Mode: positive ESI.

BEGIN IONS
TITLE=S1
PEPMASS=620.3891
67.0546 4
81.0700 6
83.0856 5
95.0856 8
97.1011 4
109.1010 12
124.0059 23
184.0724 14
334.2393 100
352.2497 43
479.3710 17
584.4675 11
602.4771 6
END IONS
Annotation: The ion is C31H59NO9P+. This scan alone may not settle the call. RT 25.3 min.

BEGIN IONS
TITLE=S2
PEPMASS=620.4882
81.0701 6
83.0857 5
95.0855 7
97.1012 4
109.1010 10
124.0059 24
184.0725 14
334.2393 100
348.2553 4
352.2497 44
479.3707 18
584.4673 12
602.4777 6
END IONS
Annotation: Tentatively Sulfobacin A, CC(C)CCCCCCCCCCCC(O)CC(=O)NC(CS(=O)(=O)O)C(O)CCCCCCCCCCCC(C)C or a related isomer (C34H69NO6S, [M+H]+). Class: Fatty Acyls. Confidence 0.55. RT 25.3 min.
Chance of each structure for C34H69NO6S [M+H]+: Sulfobacin A, CC(C)CCCCCCCCCCCC(O)CC(=O)NC(CS(=O)(=O)O)C(O)CCCCCCCCCCCC(C)C, p=55%; CCCCCCCCCCCCCCCC(O)C(=O)NC(CS(=O)(=O)O)C(O)CCCCCCCCCCCCCC, p=9%; none of these, p=36%
Fragment ions: 602.4777 = C34H68NO5S+ (loss of H2O); 584.4673 = C34H66NO4S+ (loss of 2 H2O); 352.2497 = C17H38NO4S+; 348.2553 = C18H38NO3S+; 334.2393 = C17H36NO3S+; 184.0725 = C9H12O4+•; 124.0059 = C2H6NO3S+; 109.1010 = C8H13+; 97.1012 = C7H13+; 95.0855 = C7H11+; 83.0857 = C6H11+; 81.0701 = C6H9+

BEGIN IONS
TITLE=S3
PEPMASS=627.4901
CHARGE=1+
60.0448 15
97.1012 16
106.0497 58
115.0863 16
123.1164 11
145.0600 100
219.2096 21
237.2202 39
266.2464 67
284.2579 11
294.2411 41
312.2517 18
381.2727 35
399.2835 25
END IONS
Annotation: Ion C35H67N2O7+, likely [M+H]+ of C35H66N2O7; structure open. Class: Carboxylic acids and derivatives. Confidence 1.00. RT 25.3 min.
Chance of each structure for C35H66N2O7 [M+H]+: NAGlySer 14:0/16:0, CCCCCCCCCCCCCC(=O)OC(CCCCCCCC)CCCCCCC(=O)NCC(=O)NC(CO)C(=O)O, p=9%; CC(C)CCCCCCCCCCC(=O)OC(CCCCCCCCCCC(C)C)CC(=O)NCC(=O)NC(CO)C(=O)O (in silico), p=5%; CCCCCCCCCCCCCC(=O)OC(CCCCCCCCCCCCC)CC(=O)NCC(=O)NC(CO)C(=O)O (in silico), p=3%; none of these, p=83%
Fragment ions: 399.2835 = C21H39N2O5+; 381.2727 = C21H37N2O4+; 312.2517 = C18H34NO3+; 294.2411 = C18H32NO2+; 284.2579 = C17H34NO2+; 266.2464 = C17H32NO+; 237.2202 = C16H29O+; 219.2096 = C16H27+; 145.0600 = C5H9N2O3+; 115.0863 = C5H11N2O+; 106.0497 = C3H8NO3+; 97.1012 = C7H13+; 60.0448 = C2H6NO+

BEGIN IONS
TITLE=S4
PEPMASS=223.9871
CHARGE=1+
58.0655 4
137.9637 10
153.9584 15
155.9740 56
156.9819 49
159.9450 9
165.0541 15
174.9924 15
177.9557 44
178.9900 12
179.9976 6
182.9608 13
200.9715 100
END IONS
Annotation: Likely inorganic or metal-containing ion. Confidence 0.80. RT 25.3 min.

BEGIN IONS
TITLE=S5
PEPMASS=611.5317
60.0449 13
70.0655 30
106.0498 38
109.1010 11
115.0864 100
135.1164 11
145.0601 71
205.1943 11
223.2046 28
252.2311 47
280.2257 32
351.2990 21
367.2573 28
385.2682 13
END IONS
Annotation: Tentatively 5-amino-2-(9-undecanoyloxyicosanoylamino)pentanoic acid, CCCCCCCCCCCC(CCCCCCCC(=O)NC(CCCN)C(=O)O)OC(=O)CCCCCCCCCC or a related isomer (C36H70N2O5, [M+H]+). Class: Carboxylic acids and derivatives. Confidence 0.52. RT 25.3 min.
Fragment ions: 385.2682 = C20H37N2O5+; 351.2990 = C21H39N2O2+; 280.2257 = C17H30NO2+; 252.2311 = C16H30NO+; 223.2046 = C15H27O+; 205.1943 = C15H25+; 145.0601 = C5H9N2O3+; 135.1164 = C10H15+; 115.0864 = C5H11N2O+; 109.1010 = C8H13+; 106.0498 = C3H8NO3+; 70.0655 = C4H8N+; 60.0449 = C2H6NO+

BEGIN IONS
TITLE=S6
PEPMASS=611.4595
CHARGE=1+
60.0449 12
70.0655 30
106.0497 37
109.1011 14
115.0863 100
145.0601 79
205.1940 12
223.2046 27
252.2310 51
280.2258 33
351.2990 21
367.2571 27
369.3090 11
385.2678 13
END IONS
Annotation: Tentatively CCCCC=CCCCCCCCC(=O)OC(CCCCCCC)CCCCCCC(=O)NCC(=O)NC(CO)C(=O)O or a related isomer (C34H62N2O7, [M+H]+). Class: Carboxylic acids and derivatives. Confidence 0.52. RT 25.3 min.
Chance of each structure for C34H62N2O7 [M+H]+: CCCCC=CCCCCCCCC(=O)OC(CCCCCCC)CCCCCCC(=O)NCC(=O)NC(CO)C(=O)O, p=35%; none of these, p=65%
Fragment ions: 385.2678 = C20H37N2O5+; 369.3090 = C21H41N2O3+; 367.2571 = C20H35N2O4+; 351.2990 = C21H39N2O2+; 280.2258 = C17H30NO2+; 252.2310 = C16H30NO+; 223.2046 = C15H27O+; 205.1940 = C15H25+; 145.0601 = C5H9N2O3+; 115.0863 = C5H11N2O+; 109.1011 = C8H13+; 106.0497 = C3H8NO3+; 70.0655 = C4H8N+; 60.0449 = C2H6NO+

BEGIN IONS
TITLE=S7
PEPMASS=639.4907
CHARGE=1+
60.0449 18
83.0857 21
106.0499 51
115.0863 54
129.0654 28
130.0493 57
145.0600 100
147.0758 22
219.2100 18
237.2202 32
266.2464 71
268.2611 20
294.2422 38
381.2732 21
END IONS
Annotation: Ion C36H67N2O7+, likely [M+H]+ of C36H66N2O7; structure open. Confidence 0.96. RT 25.4 min.
Chance of each structure for C36H66N2O7 [M+H]+: CC(C)CCCCCCCC=CCCC(=O)OC(CCCCCCCCCCC(C)C)CC(=O)NCC(=O)NC(CO)C(=O)O, p=19%; CCCCCC=CCCCCCCCC(=O)OC(CCCCCCCC)CCCCCCC(=O)NCC(=O)NC(CO)C(=O)O, p=12%; none of these, p=69%
Fragment ions: 381.2732 = C21H37N2O4+; 294.2422 = C18H32NO2+; 266.2464 = C17H32NO+; 237.2202 = C16H29O+; 219.2100 = C16H27+; 147.0758 = C5H11N2O3+; 145.0600 = C5H9N2O3+; 130.0493 = C5H8NO3+; 129.0654 = C5H9N2O2+; 115.0863 = C5H11N2O+; 106.0499 = C3H8NO3+; 83.0857 = C6H11+; 60.0449 = C2H6NO+

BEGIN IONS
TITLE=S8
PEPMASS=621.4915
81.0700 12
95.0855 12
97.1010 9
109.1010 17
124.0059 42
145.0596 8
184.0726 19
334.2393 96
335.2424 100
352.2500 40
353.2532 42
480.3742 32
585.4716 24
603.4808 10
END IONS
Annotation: Ion formula probably C34H70NO6S+. The selected precursor is its M+1 isotope peak. Confidence 0.53. RT 25.4 min.

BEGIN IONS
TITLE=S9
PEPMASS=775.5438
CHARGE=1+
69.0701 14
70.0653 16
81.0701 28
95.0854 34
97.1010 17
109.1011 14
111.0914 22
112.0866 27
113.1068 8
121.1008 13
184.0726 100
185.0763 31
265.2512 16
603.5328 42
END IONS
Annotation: Fragments with one fitting formula: 121.1008 C9H13+, 113.1068 C6H13N2+, 112.0866 C5H10N3+, 111.0914 C6H11N2+, 109.1011 C8H13+, 97.1010 C7H13+, 95.0854 C7H11+, 81.0701 C6H9+, 70.0653 C4H8N+, 69.0701 C5H9+. Possible markers: 70.0653 (proline immonium). RT 25.4 min.

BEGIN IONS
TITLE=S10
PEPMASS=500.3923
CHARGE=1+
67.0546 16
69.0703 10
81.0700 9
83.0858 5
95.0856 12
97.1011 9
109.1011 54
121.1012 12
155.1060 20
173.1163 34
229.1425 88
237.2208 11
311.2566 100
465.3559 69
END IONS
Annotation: Ion C28H54NO6+, likely [M+NH4]+ of C28H50O6; structure open. Class: Glycerolipids. Confidence 0.97. RT 25.4 min.
Fragment ions: 465.3559 = C28H49O5+ (loss of H2O + NH3); 311.2566 = C19H35O3+ (loss of C9H19NO3); 237.2208 = C16H29O+; 229.1425 = C12H21O4+; 173.1163 = C9H17O3+; 155.1060 = C9H15O2+; 121.1012 = C9H13+; 109.1011 = C8H13+; 97.1011 = C7H13+; 95.0856 = C7H11+; 83.0858 = C6H11+; 81.0700 = C6H9+; 69.0703 = C5H9+; 67.0546 = C5H7+

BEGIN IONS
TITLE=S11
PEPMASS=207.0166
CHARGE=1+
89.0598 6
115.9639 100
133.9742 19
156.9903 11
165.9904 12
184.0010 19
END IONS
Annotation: Likely inorganic or metal-containing ion. Confidence 0.80. RT 25.4 min.

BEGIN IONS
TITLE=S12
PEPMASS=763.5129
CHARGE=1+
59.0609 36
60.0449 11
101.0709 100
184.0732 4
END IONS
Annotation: Fragments with one fitting formula: 101.0709 C4H9N2O+, 60.0449 C2H6NO+, 59.0609 C2H7N2+. RT 25.5 min.

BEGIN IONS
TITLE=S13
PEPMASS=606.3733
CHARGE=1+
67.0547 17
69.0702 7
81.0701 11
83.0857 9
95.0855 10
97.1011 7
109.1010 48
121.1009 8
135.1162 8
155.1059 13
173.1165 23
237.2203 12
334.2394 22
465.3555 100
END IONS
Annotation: Ion formula probably C30H57NO9P+. Confidence 0.78. RT 25.5 min.
Fragment ions: 465.3555 = C28H49O5+ (loss of C2H8NO4P); 237.2203 = C16H29O+; 173.1165 = C9H17O3+; 155.1059 = C9H15O2+; 135.1162 = C10H15+; 121.1009 = C9H13+; 109.1010 = C8H13+; 97.1011 = C7H13+; 95.0855 = C7H11+; 83.0857 = C6H11+; 81.0701 = C6H9+; 69.0702 = C5H9+; 67.0547 = C5H7+

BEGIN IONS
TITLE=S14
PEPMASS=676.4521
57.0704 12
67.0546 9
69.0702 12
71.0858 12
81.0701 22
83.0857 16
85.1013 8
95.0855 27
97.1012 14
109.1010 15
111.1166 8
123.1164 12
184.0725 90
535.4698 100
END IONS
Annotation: Fragments with one fitting formula: 111.1166 C8H15+, 109.1010 C8H13+, 97.1012 C7H13+, 95.0855 C7H11+, 85.1013 C6H13+, 83.0857 C6H11+, 81.0701 C6H9+, 71.0858 C5H11+, 69.0702 C5H9+, 67.0546 C5H7+, 57.0704 C4H9+. RT 25.5 min.

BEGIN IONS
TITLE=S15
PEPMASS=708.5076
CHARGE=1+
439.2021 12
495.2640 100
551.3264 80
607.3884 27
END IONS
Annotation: Formula candidates: C44H71NO4P+, score 0.09. RT 25.5 min.

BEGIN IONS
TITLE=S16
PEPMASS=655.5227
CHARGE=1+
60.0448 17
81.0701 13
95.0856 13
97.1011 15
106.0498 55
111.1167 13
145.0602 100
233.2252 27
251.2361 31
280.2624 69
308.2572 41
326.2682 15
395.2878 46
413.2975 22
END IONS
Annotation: Ion C37H71N2O7+, likely [M+H]+ of C37H70N2O7; structure open. Confidence 1.00. RT 25.5 min.
Chance of each structure for C37H70N2O7 [M+H]+: CC(C)CCCCCCCCCCCC(=O)OC(CCCCCCCCCCCC(C)C)CC(=O)NCC(=O)NC(CO)C(=O)O, p=30%; NAGlySer 15:0/17:0, CCCCCCCCCCCCCCC(=O)OC(CCCCCCCC)CCCCCCCC(=O)NCC(=O)NC(CO)C(=O)O, p=3%; none of these, p=67%
Fragment ions: 326.2682 = C19H36NO3+; 308.2572 = C19H34NO2+; 280.2624 = C18H34NO+; 251.2361 = C17H31O+; 233.2252 = C17H29+; 145.0602 = C5H9N2O3+; 111.1167 = C8H15+; 106.0498 = C3H8NO3+; 97.1011 = C7H13+; 95.0856 = C7H11+; 81.0701 = C6H9+; 60.0448 = C2H6NO+

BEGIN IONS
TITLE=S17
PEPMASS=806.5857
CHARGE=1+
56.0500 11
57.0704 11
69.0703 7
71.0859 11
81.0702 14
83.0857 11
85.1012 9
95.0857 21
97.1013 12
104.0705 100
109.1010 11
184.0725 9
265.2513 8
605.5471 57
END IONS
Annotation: A weak lead: PS 37:0, C43H84NO10P, [M+H]+. Confidence 0.54. RT 25.5 min.
Fragment ions: 605.5471 = C39H73O4+; 265.2513 = C18H33O+; 184.0725 = C5H15NO4P+; 109.1010 = C8H13+; 104.0705 = C4H10NO2+; 97.1013 = C7H13+; 95.0857 = C7H11+; 85.1012 = C6H13+; 83.0857 = C6H11+; 81.0702 = C6H9+; 71.0859 = C5H11+; 69.0703 = C5H9+; 57.0704 = C4H9+; 56.0500 = C3H6N+

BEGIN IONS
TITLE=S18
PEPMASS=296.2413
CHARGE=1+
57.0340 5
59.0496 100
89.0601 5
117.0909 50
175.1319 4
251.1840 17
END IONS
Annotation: Ion C14H34NO5+, likely [M+NH4]+ of C14H30O5; structure open. Confidence 0.71. RT 25.5 min.
Chance of each structure for C14H30O5 [M+NH4]+: CCOCC(C)OCC(C)OCC(C)OCC(C)O, p=27%; 2-[2-[2-(2-ethoxypropoxy)propoxy]propoxy]propan-1-ol, CCOC(C)COC(C)COC(C)COC(C)CO, p=8%; CCOCCCOCCCOCCCOCCCO (in silico), p=3%; none of these, p=62%
Fragment ions: 251.1840 = C12H27O5+ (loss of C2H7N); 117.0909 = C6H13O2+ (loss of C8H21NO3); 89.0601 = C4H9O2+; 59.0496 = C3H7O+; 57.0340 = C3H5O+

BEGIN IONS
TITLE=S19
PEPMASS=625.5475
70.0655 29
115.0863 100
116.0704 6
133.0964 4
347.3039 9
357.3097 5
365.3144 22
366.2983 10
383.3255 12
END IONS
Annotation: Ion C37H73N2O5+, likely [M+H]+ of C37H72N2O5; structure open. Class: Carboxylic acids and derivatives. Confidence 1.00. RT 25.5 min.
Chance of each structure for C37H72N2O5 [M+H]+: Ornithine-containing lipid, CC(C)CCCCCCCCCCCC(=O)OC(CCCCCCCCCCCC(C)C)CC(=O)NC(CCCN)C(=O)O, p=15%; CCCCCCCCCCCCCCC(CC(=O)NC(CCCN)C(=O)O)OC(=O)CCCCCCCCCCCC(C)C (in silico), p=6%; CCCCCCCCCCCCCCC(=O)OC(CCCCCCCCCCCCCC)CC(=O)NC(CCCN)C(=O)O (in silico), p=3%; none of these, p=76%
Fragment ions: 383.3255 = C22H43N2O3+; 366.2983 = C22H40NO3+; 365.3144 = C22H41N2O2+; 357.3097 = C20H41N2O3+; 133.0964 = C5H13N2O2+; 116.0704 = C5H10NO2+; 115.0863 = C5H11N2O+; 70.0655 = C4H8N+

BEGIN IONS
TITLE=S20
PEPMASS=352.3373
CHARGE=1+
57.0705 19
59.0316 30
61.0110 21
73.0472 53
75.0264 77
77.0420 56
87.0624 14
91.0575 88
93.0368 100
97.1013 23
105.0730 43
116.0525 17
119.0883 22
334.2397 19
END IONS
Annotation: Fragments with one fitting formula: 97.1013 C7H13+, 57.0705 C4H9+. RT 25.6 min.

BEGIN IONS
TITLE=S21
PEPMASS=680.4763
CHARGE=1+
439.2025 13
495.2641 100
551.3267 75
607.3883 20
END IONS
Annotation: Tentatively Tris(2,4-di-tert-butylphenyl)phosphate, CC(C)(C)c1ccc(OP(=O)(Oc2ccc(C(C)(C)C)cc2C(C)(C)C)Oc2ccc(C(C)(C)C)cc2C(C)(C)C)c(C(C)(C)C)c1 (C42H63O4P, [M+NH4]+). Confidence 0.64. RT 25.6 min.
Chance of each structure for C42H63O4P [M+NH4]+: Tris(2,4-di-tert-butylphenyl)phosphate, CC(C)(C)c1ccc(OP(=O)(Oc2ccc(C(C)(C)C)cc2C(C)(C)C)Oc2ccc(C(C)(C)C)cc2C(C)(C)C)c(C(C)(C)C)c1, p=64%; none of these, p=36%
Fragment ions: 607.3883 = C38H56O4P+ (loss of C4H11N); 551.3267 = C34H48O4P+ (loss of C8H19N); 495.2641 = C30H40O4P+ (loss of C12H27N); 439.2025 = C26H32O4P+

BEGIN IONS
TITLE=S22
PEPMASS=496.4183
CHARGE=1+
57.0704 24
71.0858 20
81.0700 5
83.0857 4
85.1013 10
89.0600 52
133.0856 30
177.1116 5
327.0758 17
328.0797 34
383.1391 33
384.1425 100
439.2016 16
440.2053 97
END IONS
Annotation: Ion formula probably C26H58NO7+. Some main peaks are unassigned, so the spectrum may be mixed. RT 25.7 min.

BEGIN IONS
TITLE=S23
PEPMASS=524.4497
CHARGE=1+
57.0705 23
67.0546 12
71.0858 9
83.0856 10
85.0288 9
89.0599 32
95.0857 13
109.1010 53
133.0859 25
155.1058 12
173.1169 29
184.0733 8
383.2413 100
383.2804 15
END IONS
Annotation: Ion formula probably C28H62NO7+. Class: Organooxygen compounds. Confidence 0.69. RT 25.7 min.
Chance of each structure for C28H58O7 [M+NH4]+: CCCCCCCCCCCCCCCCOCCOCCOCCOCCOCCOCCO, p=23%; none of these, p=77%
Fragment ions: 173.1169 = C9H17O3+; 155.1058 = C9H15O2+; 109.1010 = C8H13+; 95.0857 = C7H11+; 85.0288 = C4H5O2+; 83.0856 = C6H11+; 71.0858 = C5H11+; 67.0546 = C5H7+; 57.0705 = C4H9+

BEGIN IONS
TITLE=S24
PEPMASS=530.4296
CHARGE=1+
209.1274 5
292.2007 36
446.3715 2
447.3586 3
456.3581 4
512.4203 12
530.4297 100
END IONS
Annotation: Ion C32H56N3O3+, likely [M+H]+ of C32H55N3O3; structure open. Confidence 0.84. RT 25.7 min.
Chance of each structure for C32H55N3O3 [M+H]+: CCCCCCCCCCCCCCCC(=O)Nc1cc(NC(=O)C(C)(C)C)cc(NC(=O)C(C)(C)C)c1 (in silico), p=17%; none of these, p=83%
Fragment ions: 530.4297 = precursor; 512.4203 = C32H54N3O2+ (loss of H2O); 456.3581 = C28H46N3O2+ (loss of C4H10O); 447.3586 = C27H47N2O3+ (loss of C5H9N); 446.3715 = C27H48N3O2+ (loss of C5H8O); 292.2007 = C16H26N3O2+; 209.1274 = C11H17N2O2+

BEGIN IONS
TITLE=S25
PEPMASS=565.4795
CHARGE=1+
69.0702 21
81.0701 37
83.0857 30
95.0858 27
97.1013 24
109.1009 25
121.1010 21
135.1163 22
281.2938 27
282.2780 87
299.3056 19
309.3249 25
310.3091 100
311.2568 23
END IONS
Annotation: The ion is C35H65O5+. Some main peaks are unassigned, so the spectrum may be mixed. RT 25.7 min.

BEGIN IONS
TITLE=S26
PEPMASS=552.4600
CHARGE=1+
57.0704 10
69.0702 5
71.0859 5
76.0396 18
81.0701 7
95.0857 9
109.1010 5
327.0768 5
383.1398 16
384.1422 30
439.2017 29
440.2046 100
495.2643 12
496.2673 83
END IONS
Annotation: Ion formula probably C33H62NO5+. Some main peaks are unassigned, so the spectrum may be mixed. RT 25.8 min.

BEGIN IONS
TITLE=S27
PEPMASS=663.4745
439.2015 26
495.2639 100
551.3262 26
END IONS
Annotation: Ion formula probably C35H69NO8P+. The selected precursor is its M+1 isotope peak. RT 25.8 min.

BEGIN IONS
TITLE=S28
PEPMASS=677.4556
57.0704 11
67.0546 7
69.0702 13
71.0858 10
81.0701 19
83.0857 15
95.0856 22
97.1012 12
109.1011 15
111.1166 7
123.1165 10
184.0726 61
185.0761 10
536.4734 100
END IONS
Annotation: Fragments with one fitting formula: 111.1166 C8H15+, 109.1011 C8H13+, 97.1012 C7H13+, 95.0856 C7H11+, 83.0857 C6H11+, 81.0701 C6H9+, 71.0858 C5H11+, 69.0702 C5H9+, 67.0546 C5H7+, 57.0704 C4H9+. RT 25.8 min.

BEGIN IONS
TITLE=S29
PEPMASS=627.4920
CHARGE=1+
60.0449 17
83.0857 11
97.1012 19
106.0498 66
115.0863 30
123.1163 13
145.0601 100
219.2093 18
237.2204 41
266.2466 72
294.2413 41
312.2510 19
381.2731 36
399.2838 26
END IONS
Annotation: Ion C35H67N2O7+, likely [M+H]+ of C35H66N2O7; structure open. Class: Carboxylic acids and derivatives. Confidence 1.00. RT 25.8 min.
Chance of each structure for C35H66N2O7 [M+H]+: NAGlySer 14:0/16:0, CCCCCCCCCCCCCC(=O)OC(CCCCCCCC)CCCCCCC(=O)NCC(=O)NC(CO)C(=O)O, p=9%; CC(C)CCCCCCCCCCC(=O)OC(CCCCCCCCCCC(C)C)CC(=O)NCC(=O)NC(CO)C(=O)O (in silico), p=5%; CCCCCCCCCCCCCC(=O)OC(CCCCCCCCCCCCC)CC(=O)NCC(=O)NC(CO)C(=O)O (in silico), p=3%; none of these, p=83%
Fragment ions: 399.2838 = C21H39N2O5+; 381.2731 = C21H37N2O4+; 294.2413 = C18H32NO2+; 266.2466 = C17H32NO+; 237.2204 = C16H29O+; 145.0601 = C5H9N2O3+; 115.0863 = C5H11N2O+; 106.0498 = C3H8NO3+; 97.1012 = C7H13+; 83.0857 = C6H11+; 60.0449 = C2H6NO+

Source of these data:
Organism or sample type: Rhodococcus fascians
Instrument: Q Exactive Plus
Preparation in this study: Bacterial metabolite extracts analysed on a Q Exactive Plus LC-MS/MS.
This injection: material: bacterial metabolite extract; setting: Wadden Sea isolate
Study: microbeMASST submission MPI Bremen
